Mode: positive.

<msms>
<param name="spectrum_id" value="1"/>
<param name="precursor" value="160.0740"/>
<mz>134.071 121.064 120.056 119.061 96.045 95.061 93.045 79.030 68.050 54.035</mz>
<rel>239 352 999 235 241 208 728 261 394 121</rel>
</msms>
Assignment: Low-mass fragments fit 95.061 C5H7N2+, 68.050 C4H6N+, 54.035 C3H4N+. RT 0.3 min.

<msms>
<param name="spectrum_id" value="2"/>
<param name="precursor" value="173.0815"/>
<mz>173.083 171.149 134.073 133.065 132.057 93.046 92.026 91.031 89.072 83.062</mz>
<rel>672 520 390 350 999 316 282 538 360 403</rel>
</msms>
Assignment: Best ion formula, uncertain: C9H9N4+. Another ion of the same compound would help confirm this. Confidence 0.60. RT 0.3 min.
Assigned peaks: 91.031 = C5H3N2+ loss of C4H6N2; 92.026 = C4H2N3+ loss of C5H7N; 93.046 = C5H5N2+ loss of C4H4N2; 132.057 = C7H6N3+ loss of C2H3N; 134.073 = C7H8N3+ loss of C2HN; 173.083 = precursor

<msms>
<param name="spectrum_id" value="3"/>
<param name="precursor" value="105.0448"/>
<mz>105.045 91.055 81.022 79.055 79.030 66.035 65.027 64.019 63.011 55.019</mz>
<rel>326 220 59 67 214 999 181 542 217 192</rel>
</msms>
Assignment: Best ion formula, uncertain: C6H5N2+. Confidence 0.75. RT 0.3 min.
Assigned peaks: 64.019 = C4H2N+ loss of C2H3N; 66.035 = C4H4N+ loss of C2HN; 79.030 = C4H3N2+ loss of C2H2; 105.045 = precursor

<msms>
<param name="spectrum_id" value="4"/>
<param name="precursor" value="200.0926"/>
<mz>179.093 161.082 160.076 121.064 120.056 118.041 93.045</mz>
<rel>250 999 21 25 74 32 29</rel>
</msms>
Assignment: Best ion formula, uncertain: C10H10N5+. The call may need more than this one scan. Confidence 0.62. RT 0.3 min.
Assigned peaks: 120.056 = C6H6N3+ loss of C4H4N2; 161.082 = C8H9N4+ loss of C2HN

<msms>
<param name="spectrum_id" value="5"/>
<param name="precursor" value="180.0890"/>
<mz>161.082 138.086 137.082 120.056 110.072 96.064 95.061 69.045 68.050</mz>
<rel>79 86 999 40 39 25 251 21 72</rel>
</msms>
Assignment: Low-mass fragments fit 95.061 C5H7N2+. Candidate ion formulas, none certain: C7H10N5O+ 0.38. RT 0.3 min.

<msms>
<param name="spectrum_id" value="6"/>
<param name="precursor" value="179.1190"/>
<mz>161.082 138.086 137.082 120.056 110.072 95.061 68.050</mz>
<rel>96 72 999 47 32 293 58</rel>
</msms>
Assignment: Low-mass fragments fit 95.061 C5H7N2+, 68.050 C4H6N+. RT 0.3 min.

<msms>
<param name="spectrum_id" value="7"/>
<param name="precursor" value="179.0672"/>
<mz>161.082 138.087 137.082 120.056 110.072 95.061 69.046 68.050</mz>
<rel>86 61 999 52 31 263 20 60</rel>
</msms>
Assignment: Unknown. RT 0.3 min.

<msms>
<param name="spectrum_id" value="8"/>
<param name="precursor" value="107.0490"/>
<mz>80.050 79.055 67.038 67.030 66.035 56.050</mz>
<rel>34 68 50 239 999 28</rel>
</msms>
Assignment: Best ion formula, uncertain: C7H7O+. Much of the strong signal is not assigned to this ion. RT 0.3 min.

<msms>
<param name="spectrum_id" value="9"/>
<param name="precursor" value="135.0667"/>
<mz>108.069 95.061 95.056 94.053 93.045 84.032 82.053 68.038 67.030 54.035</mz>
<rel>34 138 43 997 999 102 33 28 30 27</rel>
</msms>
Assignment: Likely formula C6H6N4 ([M+H]+, ion C6H7N4+). Confidence 0.87. RT 0.4 min.
Assigned peaks: 93.045 = C5H5N2+ loss of CH2N2; 95.061 = C5H7N2+ loss of CN2

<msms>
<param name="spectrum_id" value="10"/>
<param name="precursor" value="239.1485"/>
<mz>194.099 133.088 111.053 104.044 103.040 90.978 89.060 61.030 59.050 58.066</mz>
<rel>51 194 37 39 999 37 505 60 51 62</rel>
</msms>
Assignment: Tentatively pentaethylene glycol, OCCOCCOCCOCCOCCO (C10H22O6, [M+H]+). Confidence 0.51. RT 0.5 min.
Ranked candidates for C10H22O6 [M+H]+: pentaethylene glycol, OCCOCCOCCOCCOCCO: 0.51; none of these: 0.49
Assigned peaks: 59.050 = C3H7O+; 61.030 = C2H5O2+; 89.060 = C4H9O2+; 103.040 = C4H7O3+; 133.088 = C6H13O3+

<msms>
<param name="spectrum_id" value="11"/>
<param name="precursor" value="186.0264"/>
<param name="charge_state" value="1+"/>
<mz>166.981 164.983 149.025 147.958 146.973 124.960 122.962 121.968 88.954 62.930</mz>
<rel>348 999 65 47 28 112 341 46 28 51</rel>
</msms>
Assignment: Reads as inorganic or metal-containing ion. Confidence 0.80. RT 0.5 min.

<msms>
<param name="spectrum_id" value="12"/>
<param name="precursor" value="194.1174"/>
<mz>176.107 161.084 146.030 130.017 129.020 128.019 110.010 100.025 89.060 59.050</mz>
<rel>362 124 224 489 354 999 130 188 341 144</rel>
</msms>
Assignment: Best ion formula, uncertain: C11H16NO2+. Much of the strong signal is not assigned to this ion. RT 2.5 min.

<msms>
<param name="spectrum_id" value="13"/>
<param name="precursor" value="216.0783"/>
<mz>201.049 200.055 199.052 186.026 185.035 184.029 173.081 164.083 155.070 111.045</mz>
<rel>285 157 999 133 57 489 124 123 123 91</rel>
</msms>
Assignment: Precursor loses NH3 to 199.052. Candidate ion formulas, none certain: C11H10N3O2+ 0.73; C10H15ClNO2+ 0.14. If right, neutral C11H9N3O2, [M+H]+. Under C11H10N3O2+: main product ions: 199.052 C11H7N2O2+, 111.045 C6H7O2+. RT 4.2 min.

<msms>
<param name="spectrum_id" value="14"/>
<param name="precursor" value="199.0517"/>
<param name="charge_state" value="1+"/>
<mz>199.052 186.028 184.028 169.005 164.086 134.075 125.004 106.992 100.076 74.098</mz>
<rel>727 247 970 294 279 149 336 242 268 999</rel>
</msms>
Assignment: Unassigned. RT 4.2 min.

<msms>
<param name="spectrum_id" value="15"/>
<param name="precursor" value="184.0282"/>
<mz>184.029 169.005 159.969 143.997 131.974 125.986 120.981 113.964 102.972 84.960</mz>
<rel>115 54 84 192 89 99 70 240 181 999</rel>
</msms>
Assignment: Reads as inorganic or metal-containing ion. Confidence 0.80. RT 4.2 min.

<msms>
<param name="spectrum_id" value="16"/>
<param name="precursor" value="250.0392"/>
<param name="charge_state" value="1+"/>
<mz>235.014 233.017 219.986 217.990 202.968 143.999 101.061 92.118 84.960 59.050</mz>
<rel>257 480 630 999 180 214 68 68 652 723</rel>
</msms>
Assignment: Low-mass fragments fit 59.050 C3H7O+. RT 4.6 min.

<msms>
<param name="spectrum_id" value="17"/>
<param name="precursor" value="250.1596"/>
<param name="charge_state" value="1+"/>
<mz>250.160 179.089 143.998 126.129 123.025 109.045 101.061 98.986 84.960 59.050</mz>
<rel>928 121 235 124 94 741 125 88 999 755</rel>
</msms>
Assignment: Composition C15H21FNO+; not identified further. Confidence 0.98. RT 4.9 min.
Assigned peaks: 59.050 = C3H7O+; 109.045 = C7H6F+; 126.129 = C8H16N+; 179.089 = C11H12FO+ loss of C4H9N; 250.160 = precursor

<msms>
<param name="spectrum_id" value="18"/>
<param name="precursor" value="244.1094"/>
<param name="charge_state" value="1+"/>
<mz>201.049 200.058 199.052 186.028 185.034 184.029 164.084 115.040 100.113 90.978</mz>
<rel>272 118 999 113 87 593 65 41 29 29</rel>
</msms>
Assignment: Precursor loses C2H7N to 199.052. Candidate ion formulas, none certain: C11H19NO3P+ 0.46; C13H14N3O2+ 0.24; C12H19ClNO2+ 0.09. RT 5.0 min.

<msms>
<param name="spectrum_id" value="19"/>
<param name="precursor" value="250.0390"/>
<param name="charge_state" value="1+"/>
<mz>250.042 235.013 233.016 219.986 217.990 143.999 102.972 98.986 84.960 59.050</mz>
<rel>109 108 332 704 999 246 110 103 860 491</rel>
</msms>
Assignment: Low-mass fragments fit 59.050 C3H7O+. RT 5.7 min.

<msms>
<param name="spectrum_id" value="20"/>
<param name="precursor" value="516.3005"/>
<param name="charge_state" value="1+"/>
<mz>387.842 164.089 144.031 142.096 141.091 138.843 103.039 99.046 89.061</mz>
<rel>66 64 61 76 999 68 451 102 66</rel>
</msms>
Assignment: Likely formula C22H42O12 ([M+NH4]+, ion C22H46NO12+). A better scan would help confirm this. Confidence 0.88. RT 6.4 min.
Assigned peaks: 89.061 = C4H9O2+; 99.046 = C5H7O2+; 103.039 = C4H7O3+; 141.091 = C8H13O2+

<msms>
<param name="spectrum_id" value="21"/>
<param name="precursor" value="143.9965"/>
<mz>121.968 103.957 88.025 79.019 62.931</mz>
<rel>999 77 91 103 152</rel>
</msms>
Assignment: Reads as inorganic or metal-containing ion. Confidence 0.80. RT 6.5 min.

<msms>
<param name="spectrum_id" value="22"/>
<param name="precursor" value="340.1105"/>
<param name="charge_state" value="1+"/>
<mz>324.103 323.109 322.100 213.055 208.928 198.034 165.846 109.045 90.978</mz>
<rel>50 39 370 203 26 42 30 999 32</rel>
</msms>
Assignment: Likely formula C17H19ClFNO3 ([M+H]+, ion C17H20ClFNO3+). Confidence 0.72. RT 6.7 min.
Ranked candidates for C17H19ClFNO3 [M+H]+: COc1cc(C(O)CNCc2ccccc2F)c(OC)cc1Cl (in silico): 0.15; none of these: 0.85
Assigned peaks: 109.045 = C7H6F+; 322.100 = C17H18ClFNO2+ loss of H2O

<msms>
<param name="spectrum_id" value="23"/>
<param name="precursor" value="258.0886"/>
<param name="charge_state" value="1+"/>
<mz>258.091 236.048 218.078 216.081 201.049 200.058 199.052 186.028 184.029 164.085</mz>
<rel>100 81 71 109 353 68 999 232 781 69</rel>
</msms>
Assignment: Reads as metal adduct ion. Confidence 0.57. RT 6.9 min.

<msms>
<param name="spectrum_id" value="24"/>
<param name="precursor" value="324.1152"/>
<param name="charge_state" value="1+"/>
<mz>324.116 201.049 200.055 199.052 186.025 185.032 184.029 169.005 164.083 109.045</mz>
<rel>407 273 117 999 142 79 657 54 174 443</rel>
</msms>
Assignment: [M+H]+ of C17H19ClFNO2, probably 25C-NBF, COc1cc(CCNCc2ccccc2F)c(OC)cc1Cl. Class: Benzene and substituted derivatives. Confidence 0.74. RT 7.3 min.
Ranked candidates for C17H19ClFNO2 [M+H]+: 25C-NBF, COc1cc(CCNCc2ccccc2F)c(OC)cc1Cl: 0.74; none of these: 0.26
Assigned peaks: 109.045 = C7H6F+ fluorobenzyl; 164.083 = C7H15ClNO+; 169.005 = C8H6ClO2+; 199.052 = C10H12ClO2+ (piece *CCc1cc(OC)c(Cl)cc1OC); 324.116 = precursor

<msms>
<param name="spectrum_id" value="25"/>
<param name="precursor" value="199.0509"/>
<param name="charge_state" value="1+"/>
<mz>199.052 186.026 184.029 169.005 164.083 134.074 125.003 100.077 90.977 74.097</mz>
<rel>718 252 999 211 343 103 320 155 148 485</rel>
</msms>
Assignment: Unknown. RT 7.4 min.

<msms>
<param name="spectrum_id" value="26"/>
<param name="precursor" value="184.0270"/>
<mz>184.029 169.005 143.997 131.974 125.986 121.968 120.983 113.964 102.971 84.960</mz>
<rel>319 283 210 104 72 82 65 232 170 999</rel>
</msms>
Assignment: Reads as inorganic or metal-containing ion. Confidence 0.80. RT 7.4 min.

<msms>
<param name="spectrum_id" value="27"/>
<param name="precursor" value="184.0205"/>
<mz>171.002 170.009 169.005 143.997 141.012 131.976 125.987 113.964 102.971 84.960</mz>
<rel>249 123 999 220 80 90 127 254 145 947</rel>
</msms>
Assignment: Reads as inorganic or metal-containing ion. Confidence 0.80. RT 7.4 min.

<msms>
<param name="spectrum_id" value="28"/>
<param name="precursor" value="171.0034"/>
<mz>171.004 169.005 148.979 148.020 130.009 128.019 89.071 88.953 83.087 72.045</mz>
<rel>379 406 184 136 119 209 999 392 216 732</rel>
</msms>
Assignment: No annotation. RT 7.4 min.

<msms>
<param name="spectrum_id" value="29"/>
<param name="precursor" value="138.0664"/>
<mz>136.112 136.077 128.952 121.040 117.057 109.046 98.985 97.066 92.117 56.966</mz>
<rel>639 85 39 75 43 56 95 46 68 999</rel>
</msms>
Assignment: Best ion formula, uncertain: C6H8N3O+. Much of the strong signal is not assigned to this ion. RT 7.4 min.

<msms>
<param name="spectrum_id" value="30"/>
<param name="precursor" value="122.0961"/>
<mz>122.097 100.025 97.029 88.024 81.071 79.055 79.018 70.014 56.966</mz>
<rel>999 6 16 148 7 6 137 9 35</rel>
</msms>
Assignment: Composition C8H12N+; not identified further. A better scan would help confirm this. RT 7.6 min.

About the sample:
Species named by the depositors: Law enforcement seizures, Powder
This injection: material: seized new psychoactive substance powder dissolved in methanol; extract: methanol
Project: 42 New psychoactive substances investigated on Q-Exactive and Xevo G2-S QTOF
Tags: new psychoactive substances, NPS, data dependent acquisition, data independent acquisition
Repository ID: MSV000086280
